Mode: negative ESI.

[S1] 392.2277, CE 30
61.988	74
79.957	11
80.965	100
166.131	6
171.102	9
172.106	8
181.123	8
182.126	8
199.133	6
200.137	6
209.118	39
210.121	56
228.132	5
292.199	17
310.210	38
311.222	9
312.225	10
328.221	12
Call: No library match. No confident formula. Small ions: 171.102 C9H15O3-. The spectrum may be mixed. RT = 4.5 min

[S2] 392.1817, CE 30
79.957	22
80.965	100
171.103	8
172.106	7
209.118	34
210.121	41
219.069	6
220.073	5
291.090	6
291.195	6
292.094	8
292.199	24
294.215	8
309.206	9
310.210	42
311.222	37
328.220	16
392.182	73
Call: Ion C18H31O7S-, likely [M-H]- of C18H32O7S; structure open. What was isolated is the M+1 isotope of that ion. RT = 4.4 min

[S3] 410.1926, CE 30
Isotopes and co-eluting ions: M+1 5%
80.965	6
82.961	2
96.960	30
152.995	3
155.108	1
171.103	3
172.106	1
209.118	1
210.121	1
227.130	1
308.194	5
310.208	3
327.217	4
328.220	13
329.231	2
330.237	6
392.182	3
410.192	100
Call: Ion C18H33O8S-, likely [M-H]- of C18H34O8S; structure open. Likely class: Fatty Acyls. What was isolated is the M+1 isotope of that ion. RT = 4.3 min

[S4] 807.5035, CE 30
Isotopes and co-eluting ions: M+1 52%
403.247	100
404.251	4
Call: Tentative composition C48H71O10-. Likely class: Steroids and steroid derivatives. Another ion of the same compound would help confirm this. RT = 4.6 min.
Peak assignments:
  403.247: C24H35O5-

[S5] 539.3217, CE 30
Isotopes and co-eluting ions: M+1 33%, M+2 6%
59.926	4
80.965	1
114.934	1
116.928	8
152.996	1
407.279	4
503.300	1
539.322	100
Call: Tentative composition C29H48NO6S-. What was isolated is the M+1 isotope of that ion. RT = 4.4 min

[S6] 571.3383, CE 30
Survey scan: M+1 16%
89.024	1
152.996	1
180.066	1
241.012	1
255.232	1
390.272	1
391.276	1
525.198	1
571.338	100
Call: Tentative composition C30H49O10-. What was isolated is the M+2 isotope of that ion. RT = 4.5 min

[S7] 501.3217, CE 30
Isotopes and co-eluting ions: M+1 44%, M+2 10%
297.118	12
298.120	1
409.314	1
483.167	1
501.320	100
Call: Tentative composition C30H45O6-. This scan alone may not settle the call. RT = 4.6 min

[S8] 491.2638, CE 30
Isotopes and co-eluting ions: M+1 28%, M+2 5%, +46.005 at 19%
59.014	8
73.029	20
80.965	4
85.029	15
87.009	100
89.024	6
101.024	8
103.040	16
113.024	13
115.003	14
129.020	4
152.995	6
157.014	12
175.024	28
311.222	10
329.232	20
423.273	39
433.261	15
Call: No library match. Ranked ion formulas (unconfirmed): C27H39O8- (81% of fragment height). Top candidate: [M-H]- of C27H40O8. Assuming C27H39O8-: main product ions: 329.232 C18H33O5-, 311.222 C18H31O4-, 175.024 C6H7O6-, 157.014 C6H5O5-, 129.020 C5H5O4-, 115.003 C4H3O4-, 113.024 C5H5O3-, 103.040 C4H7O3-, 101.024 C4H5O3-, 89.024 C3H5O3-, 87.009 C3H3O3-, 85.029 C4H5O2-, 73.029 C3H5O2-, 59.014 C2H3O2-. RT = 4.3 min

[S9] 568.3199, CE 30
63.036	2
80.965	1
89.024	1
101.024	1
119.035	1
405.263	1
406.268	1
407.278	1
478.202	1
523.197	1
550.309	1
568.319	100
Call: Tentative composition C30H47O10-. What was isolated is the M+1 isotope of that ion. RT = 4.2 min

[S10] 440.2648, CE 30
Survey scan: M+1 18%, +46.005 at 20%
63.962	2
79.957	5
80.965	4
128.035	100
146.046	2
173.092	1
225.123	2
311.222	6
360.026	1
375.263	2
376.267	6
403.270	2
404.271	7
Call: Tentative composition C23H38NO7-. Another ion of the same compound would help confirm this. RT = 4.4 min.
Peak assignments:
  128.035: C5H6NO3-
  311.222: C18H31O4-

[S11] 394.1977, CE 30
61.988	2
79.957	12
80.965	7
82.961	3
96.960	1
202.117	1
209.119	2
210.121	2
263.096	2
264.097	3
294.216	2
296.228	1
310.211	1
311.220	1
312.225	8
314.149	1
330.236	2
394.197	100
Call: Tentative composition C18H33O7S-. What was isolated is the M+1 isotope of that ion. RT = 4.5 min

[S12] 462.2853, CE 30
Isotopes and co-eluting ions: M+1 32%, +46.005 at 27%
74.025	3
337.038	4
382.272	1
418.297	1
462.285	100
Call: Ion C26H40NO6-, likely [M-H]- of C26H41NO6; structure open. RT = 4.3 min

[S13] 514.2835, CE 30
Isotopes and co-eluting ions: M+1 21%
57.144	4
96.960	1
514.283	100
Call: Tentative composition C26H44NO7S-. This scan alone may not settle the call. RT = 4.5 min

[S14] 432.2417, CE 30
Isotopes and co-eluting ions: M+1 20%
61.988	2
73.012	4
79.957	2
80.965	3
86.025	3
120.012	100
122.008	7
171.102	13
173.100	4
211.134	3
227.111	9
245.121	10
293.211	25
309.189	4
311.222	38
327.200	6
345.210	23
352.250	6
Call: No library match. Ranked ion formulas (unconfirmed): C21H38NO6S- (86% of fragment height). Assuming C21H38NO6S-: main product ions: 345.210 C18H33O4S-, 327.200 C18H31O3S-, 311.222 C18H31O4-, 309.189 C18H29O2S-, 293.211 C18H29O3-, 245.121 C12H21O3S-, 227.111 C12H19O2S-, 173.100 C9H17OS-, 171.102 C9H15O3-, 120.012 C3H6NO2S-, 73.012 C3H5S-. RT = 4.3 min

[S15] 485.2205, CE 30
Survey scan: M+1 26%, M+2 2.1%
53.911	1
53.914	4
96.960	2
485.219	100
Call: Tentative composition C24H37O8S-. RT = 4.4 min

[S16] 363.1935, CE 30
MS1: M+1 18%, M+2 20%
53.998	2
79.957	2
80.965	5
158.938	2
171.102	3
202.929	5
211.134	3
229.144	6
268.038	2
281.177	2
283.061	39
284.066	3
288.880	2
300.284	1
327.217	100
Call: A weak lead: FA 18:2;O3, C18H32O5, [M+Cl]-. Another ion of the same compound would help confirm this. RT = 4.4 min.
Peak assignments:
  229.144: C12H21O4-
  327.217: C18H31O5-

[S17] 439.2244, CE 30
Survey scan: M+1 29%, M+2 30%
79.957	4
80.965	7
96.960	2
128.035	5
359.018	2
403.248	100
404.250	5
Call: Ion C24H36ClO5-, likely [M+Cl]- of C24H36O5; structure open. Another ion of the same compound would help confirm this. RT = 4.6 min.
Peak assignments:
  403.248: C24H35O5-

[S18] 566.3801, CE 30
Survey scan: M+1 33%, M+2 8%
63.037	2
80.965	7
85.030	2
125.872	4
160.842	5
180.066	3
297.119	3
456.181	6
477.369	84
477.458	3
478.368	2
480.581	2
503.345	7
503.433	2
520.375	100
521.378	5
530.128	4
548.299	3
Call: Tentative composition C30H52N3O7-. Likely class: Steroids and steroid derivatives. RT = 4.4 min.
Peak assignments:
  477.369: C28H49N2O4-
  520.375: C29H50N3O5-

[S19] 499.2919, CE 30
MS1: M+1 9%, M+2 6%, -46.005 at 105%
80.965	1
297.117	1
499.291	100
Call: Ion formula C26H44NO6S-; adduct and structure open. What was isolated is the M+1 isotope of that ion. RT = 4.3 min

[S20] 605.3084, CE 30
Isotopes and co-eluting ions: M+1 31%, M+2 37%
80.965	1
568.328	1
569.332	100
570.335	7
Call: Ion C30H50ClO10-, likely [M+Cl]- of C30H50O10; structure open. Another ion of the same compound would help confirm this. RT = 4.5 min.
Peak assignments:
  569.332: C30H49O10-

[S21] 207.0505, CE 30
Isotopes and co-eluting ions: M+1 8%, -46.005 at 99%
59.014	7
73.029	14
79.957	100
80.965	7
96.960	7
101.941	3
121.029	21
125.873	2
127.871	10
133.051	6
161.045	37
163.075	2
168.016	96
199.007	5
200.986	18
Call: Ion formula C7H11O7-; adduct and structure open. Some main peaks are unassigned, so the spectrum may be mixed. RT = 4.2 min

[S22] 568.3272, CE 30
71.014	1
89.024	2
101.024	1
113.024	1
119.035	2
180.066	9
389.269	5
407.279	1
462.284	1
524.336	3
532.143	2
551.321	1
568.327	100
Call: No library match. No confident formula. Small ions: 119.035 C4H7O4-, 113.024 C5H5O3-, 101.024 C4H5O3-, 89.024 C3H5O3-, 71.014 C3H3O2-. Possible markers: 89.024 (lactate). RT = 4.5 min

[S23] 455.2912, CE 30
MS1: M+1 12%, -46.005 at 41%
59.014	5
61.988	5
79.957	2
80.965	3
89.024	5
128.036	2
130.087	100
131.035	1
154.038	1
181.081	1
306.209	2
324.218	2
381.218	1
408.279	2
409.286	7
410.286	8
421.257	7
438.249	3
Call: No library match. Ranked ion formulas (unconfirmed): C27H39N2O4- (62% of fragment height). Assuming C27H39N2O4-: main product ions: 409.286 C26H37N2O2-, 130.087 C6H12NO2-, 89.024 C3H5O3-, 59.014 C2H3O2-. RT = 4.3 min

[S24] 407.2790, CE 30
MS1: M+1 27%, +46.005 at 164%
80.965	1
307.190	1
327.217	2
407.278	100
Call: Ion C24H39O5-, likely [M-H]- of C24H40O5; structure open. This scan alone may not settle the call. RT = 4.4 min.
Peak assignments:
  307.190: C18H27O4-
  327.217: C18H31O5-
  407.278: C24H39O5- precursor

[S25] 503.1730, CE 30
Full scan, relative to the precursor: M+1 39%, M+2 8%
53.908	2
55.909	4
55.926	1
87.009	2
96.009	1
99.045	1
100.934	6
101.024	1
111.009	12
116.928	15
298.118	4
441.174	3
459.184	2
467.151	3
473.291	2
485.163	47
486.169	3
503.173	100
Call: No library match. No confident formula. Neutral losses: H2O to 485.163. Small ions: 111.009 C5H3O3-. RT = 4.6 min

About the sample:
Organism or sample type: Mus musculus
MS platform: Thermo Orbitrap Exploris 120
Treatment: sodium fluoride (gavage)
Extract: 80% methanol-water
Time: 8 weeks
Material: ileal contents
Dose: 24 mg/kg
Strain: C57BL/6J
Title: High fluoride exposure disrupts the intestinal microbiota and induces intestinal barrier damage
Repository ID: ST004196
